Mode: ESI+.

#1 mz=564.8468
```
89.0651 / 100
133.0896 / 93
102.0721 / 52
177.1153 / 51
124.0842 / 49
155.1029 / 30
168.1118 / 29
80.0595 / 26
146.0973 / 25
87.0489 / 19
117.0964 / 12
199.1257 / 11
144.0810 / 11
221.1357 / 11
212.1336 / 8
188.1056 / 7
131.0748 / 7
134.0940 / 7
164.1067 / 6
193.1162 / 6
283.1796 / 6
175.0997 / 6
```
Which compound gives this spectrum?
Unknown. Elutes at 258 s.

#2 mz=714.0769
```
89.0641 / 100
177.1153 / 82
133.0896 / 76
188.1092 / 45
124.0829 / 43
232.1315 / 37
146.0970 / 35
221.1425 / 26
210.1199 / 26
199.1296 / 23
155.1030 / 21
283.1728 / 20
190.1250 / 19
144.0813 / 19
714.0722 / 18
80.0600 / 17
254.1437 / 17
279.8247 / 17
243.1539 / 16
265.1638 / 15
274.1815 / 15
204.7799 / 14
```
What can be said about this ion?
No confident match or formula. Elutes at 264 s.

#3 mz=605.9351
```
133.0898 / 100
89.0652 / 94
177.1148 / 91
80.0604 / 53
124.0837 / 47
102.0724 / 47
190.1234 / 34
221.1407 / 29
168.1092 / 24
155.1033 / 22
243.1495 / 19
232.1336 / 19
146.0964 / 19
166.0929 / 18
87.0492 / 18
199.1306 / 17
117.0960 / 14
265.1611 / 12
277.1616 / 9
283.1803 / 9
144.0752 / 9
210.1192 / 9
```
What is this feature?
No annotation. Elutes at 265 s.

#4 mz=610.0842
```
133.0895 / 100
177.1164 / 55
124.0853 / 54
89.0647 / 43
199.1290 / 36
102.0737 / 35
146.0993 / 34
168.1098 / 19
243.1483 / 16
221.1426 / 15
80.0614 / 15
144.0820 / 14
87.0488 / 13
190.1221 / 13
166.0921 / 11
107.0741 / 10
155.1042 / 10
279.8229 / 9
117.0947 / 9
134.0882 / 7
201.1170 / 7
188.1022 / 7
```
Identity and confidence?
Unknown. Elutes at 266 s.

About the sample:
Source: Homo sapiens
MS platform: impact
Sample metadata: method: C18 reverse phase, ESI positive, Maxis Impact HD; clinical group: healthy; material: feces; extract: ethanol-water (9:1); time: day 0
Data set: Malawi Legume Study
MassIVE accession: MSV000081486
